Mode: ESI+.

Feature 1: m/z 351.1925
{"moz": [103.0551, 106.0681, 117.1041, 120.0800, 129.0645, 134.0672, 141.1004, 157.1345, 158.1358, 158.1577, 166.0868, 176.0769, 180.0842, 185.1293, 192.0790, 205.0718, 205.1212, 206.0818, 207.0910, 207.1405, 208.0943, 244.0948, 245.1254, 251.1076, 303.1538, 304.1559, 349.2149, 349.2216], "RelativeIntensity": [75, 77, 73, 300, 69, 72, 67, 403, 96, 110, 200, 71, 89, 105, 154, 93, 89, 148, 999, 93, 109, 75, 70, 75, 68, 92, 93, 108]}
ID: Small ions: 157.1345 C8H17N2O+, 120.0800 C8H10N+, 103.0551 C8H7+. Often a marker: 120.0800 (phenylalanine immonium); isomers are possible. No formula scored well. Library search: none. tR 3.8 min.

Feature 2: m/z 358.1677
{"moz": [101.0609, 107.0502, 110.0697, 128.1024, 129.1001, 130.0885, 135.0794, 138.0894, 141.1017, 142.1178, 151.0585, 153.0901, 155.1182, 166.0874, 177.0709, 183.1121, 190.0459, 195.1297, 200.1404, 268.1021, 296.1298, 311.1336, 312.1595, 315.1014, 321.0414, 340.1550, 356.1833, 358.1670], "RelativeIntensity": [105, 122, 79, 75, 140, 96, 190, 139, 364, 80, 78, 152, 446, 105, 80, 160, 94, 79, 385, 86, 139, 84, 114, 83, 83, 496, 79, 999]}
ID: Ion formula probably C18H21FN5O2+. A better scan would help confirm this. tR 3.3 min.

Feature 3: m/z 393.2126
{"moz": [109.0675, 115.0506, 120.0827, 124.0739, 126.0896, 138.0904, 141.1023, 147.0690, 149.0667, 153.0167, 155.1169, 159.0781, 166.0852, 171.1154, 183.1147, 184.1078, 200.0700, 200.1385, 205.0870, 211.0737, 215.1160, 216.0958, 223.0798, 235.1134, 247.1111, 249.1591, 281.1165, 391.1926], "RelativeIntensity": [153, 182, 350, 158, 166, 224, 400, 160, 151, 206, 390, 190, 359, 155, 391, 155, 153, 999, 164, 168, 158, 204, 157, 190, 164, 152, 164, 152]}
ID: Main product ions: 200.1385 C9H18N3O2+, 141.1023 C7H13N2O+. Likely formula C19H28N4O5 ([M+H]+, ion C19H29N4O5+). tR 3.8 min.
Possible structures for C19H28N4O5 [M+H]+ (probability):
14% Gln-Val-Phe, CC(C)C(NC(=O)C(N)CCC(N)=O)C(=O)NC(Cc1ccccc1)C(=O)O
11% Leu-Asn-Phe, CC(C)CC(N)C(=O)NC(CC(N)=O)C(=O)NC(Cc1ccccc1)C(=O)O
7% Asn-Leu-Phe, CC(C)CC(NC(=O)C(N)CC(N)=O)C(=O)NC(Cc1ccccc1)C(=O)O
5% Asn-Ile-Phe, CCC(C)C(NC(=O)C(N)CC(N)=O)C(=O)NC(Cc1ccccc1)C(=O)O
4% Ile-Asn-Phe, CCC(C)C(N)C(=O)NC(CC(N)=O)C(=O)NC(Cc1ccccc1)C(=O)O
59% other

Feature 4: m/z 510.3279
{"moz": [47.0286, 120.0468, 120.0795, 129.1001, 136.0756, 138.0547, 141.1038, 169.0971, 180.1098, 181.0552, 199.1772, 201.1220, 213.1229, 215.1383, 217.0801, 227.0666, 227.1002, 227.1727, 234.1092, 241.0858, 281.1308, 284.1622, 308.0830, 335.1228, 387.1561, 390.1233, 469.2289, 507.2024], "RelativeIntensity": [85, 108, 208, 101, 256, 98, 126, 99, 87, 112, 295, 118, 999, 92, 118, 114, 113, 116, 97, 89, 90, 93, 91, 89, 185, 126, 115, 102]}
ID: Likely formula C25H43N5O6 ([M+H]+, ion C25H44N5O6+). Likely class: Polypeptides. A better scan would help confirm this. tR 3.5 min.
Possible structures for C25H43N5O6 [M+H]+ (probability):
13% CC(C)C(NC(=O)C1CCCN1)C(=O)NC(C(=O)NC(C(=O)N1CCCC1C(=O)O)C(C)C)C(C)C (in silico)
6% CC(C)C(N)C(=O)NC(C(=O)N1CCCC1C(=O)NC(C(=O)N1CCCC1C(=O)O)C(C)C)C(C)C
6% CC(C)C(N)C(=O)NC(C(=O)NC(C(=O)N1CCCC1C(=O)N1CCCC1C(=O)O)C(C)C)C(C)C
75% other

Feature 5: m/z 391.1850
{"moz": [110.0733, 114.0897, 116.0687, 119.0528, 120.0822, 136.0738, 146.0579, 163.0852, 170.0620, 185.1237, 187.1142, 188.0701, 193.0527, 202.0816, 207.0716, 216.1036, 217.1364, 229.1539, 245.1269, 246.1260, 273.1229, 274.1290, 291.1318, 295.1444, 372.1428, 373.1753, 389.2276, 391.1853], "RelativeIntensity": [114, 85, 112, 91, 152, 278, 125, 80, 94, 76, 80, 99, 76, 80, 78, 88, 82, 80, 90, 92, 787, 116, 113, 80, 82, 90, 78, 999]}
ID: Mass differences fit H2O to 373.1753, C6H10O4 to 245.1269. No formula scored well. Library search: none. tR 3.5 min.

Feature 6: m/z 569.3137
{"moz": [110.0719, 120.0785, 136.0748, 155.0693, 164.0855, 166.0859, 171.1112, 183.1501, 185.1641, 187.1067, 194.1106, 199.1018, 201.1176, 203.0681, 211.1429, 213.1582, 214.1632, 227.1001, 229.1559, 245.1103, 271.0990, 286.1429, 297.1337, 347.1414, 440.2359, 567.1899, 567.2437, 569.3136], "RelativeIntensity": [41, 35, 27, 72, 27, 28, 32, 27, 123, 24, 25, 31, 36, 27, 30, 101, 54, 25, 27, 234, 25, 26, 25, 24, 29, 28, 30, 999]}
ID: Ion formula probably C24H50NaO13+. This ion alone may not settle the call. tR 3.9 min.

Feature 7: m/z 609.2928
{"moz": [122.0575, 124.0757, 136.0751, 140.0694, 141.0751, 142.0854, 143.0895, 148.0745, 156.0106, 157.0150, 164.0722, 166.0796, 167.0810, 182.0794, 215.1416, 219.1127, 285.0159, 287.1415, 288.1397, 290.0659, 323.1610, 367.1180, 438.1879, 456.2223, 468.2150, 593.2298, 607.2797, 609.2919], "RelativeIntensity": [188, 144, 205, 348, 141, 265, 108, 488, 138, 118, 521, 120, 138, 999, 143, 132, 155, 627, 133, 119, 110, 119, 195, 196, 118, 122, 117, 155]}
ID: No formula scored well. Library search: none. tR 3.7 min.

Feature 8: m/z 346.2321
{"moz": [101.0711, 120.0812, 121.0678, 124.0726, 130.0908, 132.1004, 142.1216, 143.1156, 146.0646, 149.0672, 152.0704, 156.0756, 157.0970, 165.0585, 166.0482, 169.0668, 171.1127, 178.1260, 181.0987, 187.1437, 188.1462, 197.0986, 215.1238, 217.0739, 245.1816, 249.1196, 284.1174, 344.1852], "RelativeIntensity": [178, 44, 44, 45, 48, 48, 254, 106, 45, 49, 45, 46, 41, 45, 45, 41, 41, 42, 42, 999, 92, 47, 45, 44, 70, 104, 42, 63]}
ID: Likely formula C16H31N3O5 ([M+H]+, ion C16H32N3O5+). A better scan would help confirm this. tR 3.5 min.
Possible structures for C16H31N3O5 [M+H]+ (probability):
8% Thr-Ile-Leu, CCC(C)C(NC(=O)C(N)C(C)O)C(=O)NC(CC(C)C)C(=O)O
6% Thr-Ile-Ile, CCC(C)C(NC(=O)C(NC(=O)C(N)C(C)O)C(C)CC)C(=O)O
4% Thr-Leu-Ile, CCC(C)C(NC(=O)C(CC(C)C)NC(=O)C(N)C(C)O)C(=O)O
4% Thr-Leu-Leu, CC(C)CC(NC(=O)C(CC(C)C)NC(=O)C(N)C(C)O)C(=O)O
78% other

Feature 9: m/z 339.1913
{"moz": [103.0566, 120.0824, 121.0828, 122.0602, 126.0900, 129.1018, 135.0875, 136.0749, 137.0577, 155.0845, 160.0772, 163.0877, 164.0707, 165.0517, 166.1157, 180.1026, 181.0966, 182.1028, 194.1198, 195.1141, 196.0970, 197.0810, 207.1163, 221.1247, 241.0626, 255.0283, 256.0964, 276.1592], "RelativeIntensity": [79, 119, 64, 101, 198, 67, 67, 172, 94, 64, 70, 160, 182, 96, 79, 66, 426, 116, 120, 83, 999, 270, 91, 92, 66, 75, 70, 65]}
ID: Tentative formulas, best first: C17H27N2O5+ 0.25. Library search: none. tR 3.7 min.

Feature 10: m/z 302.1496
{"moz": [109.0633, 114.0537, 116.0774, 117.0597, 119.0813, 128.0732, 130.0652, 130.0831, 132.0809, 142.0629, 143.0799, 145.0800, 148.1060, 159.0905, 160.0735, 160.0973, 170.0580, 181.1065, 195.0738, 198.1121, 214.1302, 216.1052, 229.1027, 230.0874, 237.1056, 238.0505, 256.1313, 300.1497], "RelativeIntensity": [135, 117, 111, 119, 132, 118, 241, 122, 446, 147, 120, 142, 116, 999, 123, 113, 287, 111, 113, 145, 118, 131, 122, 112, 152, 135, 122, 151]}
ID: Fragments: 159.0905 C10H11N2+, 132.0809 C9H10N+. Likely formula C16H19N3O3 ([M+H]+, ion C16H20N3O3+). Some main peaks are unassigned, so the spectrum may be mixed. tR 3.3 min.

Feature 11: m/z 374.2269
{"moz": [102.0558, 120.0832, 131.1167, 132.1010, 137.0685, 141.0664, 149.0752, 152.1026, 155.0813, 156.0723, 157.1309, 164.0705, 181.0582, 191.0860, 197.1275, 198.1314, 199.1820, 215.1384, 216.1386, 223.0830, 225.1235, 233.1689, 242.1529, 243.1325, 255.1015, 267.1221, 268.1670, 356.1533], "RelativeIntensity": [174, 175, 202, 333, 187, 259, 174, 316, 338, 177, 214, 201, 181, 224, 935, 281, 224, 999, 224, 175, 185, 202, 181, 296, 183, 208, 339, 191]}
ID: Ion formula probably C17H32N3O6+. A better scan would help confirm this. tR 3.5 min.
Possible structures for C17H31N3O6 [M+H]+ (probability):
7% Glu-Leu-Leu, CC(C)CC(NC(=O)C(CC(C)C)NC(=O)C(N)CCC(=O)O)C(=O)O
5% Glu-Leu-Ile, CCC(C)C(NC(=O)C(CC(C)C)NC(=O)C(N)CCC(=O)O)C(=O)O
5% CC(C)CC(NC(=O)C(CC(C)C)NC(=O)CCC(N)C(=O)O)C(=O)O
4% Glu-Ile-Leu, CCC(C)C(NC(=O)C(N)CCC(=O)O)C(=O)NC(CC(C)C)C(=O)O
79% other

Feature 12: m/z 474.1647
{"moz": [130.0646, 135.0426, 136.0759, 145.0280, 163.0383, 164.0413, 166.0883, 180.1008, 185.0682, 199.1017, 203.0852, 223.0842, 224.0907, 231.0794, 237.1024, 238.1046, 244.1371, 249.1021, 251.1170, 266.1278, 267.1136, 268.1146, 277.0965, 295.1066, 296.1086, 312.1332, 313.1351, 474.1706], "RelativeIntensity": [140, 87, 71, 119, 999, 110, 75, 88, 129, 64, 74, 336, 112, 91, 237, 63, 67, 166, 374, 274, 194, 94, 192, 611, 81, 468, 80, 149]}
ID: Assigned ions: 312.1332 C17H18N3O3+, 295.1066 C17H15N2O3+, 163.0383 C9H7O3+. Likely formula C26H23N3O6 ([M+H]+, ion C26H24N3O6+). tR 3.9 min.

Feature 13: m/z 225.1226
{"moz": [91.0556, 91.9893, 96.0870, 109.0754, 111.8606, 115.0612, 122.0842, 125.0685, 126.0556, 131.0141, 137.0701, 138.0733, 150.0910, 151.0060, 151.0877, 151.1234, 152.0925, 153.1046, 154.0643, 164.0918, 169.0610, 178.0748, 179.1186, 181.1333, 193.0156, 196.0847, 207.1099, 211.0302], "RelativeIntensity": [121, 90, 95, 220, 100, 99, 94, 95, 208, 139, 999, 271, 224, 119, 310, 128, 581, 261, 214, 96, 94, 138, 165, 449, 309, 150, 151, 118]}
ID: Mass differences fit CO2 to 181.1333, C2H2O3 to 151.1234, C2H5NO2 to 150.0910. Likely formula C11H16N2O3 ([M+H]+, ion C11H17N2O3+). tR 3.9 min.

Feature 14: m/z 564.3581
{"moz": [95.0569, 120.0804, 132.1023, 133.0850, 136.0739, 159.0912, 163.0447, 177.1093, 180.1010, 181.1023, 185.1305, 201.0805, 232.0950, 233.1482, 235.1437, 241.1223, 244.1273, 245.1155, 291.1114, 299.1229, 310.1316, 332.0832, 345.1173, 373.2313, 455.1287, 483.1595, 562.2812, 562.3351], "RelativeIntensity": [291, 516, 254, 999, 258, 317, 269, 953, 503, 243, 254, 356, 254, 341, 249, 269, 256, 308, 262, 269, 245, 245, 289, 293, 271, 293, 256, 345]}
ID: The ion is C24H54NO13+. A better scan would help confirm this. tR 3.9 min.

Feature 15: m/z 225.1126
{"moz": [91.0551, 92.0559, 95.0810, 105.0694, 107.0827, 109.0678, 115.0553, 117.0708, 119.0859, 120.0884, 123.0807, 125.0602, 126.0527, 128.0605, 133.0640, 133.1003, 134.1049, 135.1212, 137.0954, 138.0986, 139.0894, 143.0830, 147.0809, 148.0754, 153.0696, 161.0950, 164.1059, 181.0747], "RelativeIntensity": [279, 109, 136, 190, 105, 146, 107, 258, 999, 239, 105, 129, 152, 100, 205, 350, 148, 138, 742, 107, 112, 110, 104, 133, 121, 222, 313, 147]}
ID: The ion is C12H17O4+. A better scan would help confirm this. tR 3.6 min.

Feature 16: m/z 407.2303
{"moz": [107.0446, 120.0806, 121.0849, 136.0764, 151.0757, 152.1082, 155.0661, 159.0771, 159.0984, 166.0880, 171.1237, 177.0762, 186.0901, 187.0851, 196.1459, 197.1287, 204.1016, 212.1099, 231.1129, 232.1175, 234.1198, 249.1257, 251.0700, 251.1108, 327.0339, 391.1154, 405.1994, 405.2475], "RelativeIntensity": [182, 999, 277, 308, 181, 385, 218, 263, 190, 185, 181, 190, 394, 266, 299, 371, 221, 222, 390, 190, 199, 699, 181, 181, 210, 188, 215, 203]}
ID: Ion formula probably C20H31N4O5+. A better scan would help confirm this. tR 3.9 min.

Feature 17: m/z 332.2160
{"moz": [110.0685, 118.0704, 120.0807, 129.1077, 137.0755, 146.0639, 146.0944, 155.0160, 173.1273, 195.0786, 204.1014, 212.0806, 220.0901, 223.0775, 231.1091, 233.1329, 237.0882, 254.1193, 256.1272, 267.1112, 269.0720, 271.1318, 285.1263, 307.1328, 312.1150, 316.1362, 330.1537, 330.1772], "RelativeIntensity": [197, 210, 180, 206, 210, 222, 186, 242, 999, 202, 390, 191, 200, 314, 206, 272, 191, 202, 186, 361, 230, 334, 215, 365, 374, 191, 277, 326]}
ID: Ion formula probably C15H30N3O5+. A better scan would help confirm this. Some main peaks are unassigned, so the spectrum may be mixed. tR 3.4 min.

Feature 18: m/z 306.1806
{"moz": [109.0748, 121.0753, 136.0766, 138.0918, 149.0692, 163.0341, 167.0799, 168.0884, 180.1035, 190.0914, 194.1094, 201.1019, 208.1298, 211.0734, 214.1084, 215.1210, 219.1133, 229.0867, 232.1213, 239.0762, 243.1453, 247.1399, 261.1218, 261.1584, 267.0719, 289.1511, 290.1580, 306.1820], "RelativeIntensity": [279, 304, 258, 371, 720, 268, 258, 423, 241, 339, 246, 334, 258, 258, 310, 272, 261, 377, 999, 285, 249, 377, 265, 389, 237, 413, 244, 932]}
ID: Mass differences fit CH3NO to 261.1584, C2H7N to 261.1218. Assigned ions: 261.1584 C15H21N2O2+, 201.1019 C12H13N2O+, 138.0918 C8H12NO+. Ion formula probably C16H24N3O3+. tR 3.8 min.

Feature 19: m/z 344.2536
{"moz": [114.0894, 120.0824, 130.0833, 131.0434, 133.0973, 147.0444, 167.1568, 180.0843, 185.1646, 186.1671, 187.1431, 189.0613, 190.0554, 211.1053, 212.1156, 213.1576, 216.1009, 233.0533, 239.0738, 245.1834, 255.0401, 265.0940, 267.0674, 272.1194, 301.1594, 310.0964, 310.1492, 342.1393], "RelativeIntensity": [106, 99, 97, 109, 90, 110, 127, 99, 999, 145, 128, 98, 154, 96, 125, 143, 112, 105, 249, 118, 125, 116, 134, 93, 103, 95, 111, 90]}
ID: Ion formula probably C17H34N3O4+. A better scan would help confirm this. Some main peaks are unassigned, so the spectrum may be mixed. tR 3.6 min.

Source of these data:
Listed for the study as a whole: Homo sapiens, Rattus norvegicus
Mass spectrometer: maXis
Preparation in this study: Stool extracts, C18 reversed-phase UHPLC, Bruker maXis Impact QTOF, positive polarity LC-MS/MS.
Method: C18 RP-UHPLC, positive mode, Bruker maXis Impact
Material: stool
Study: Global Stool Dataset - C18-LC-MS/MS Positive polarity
Tags: Stool
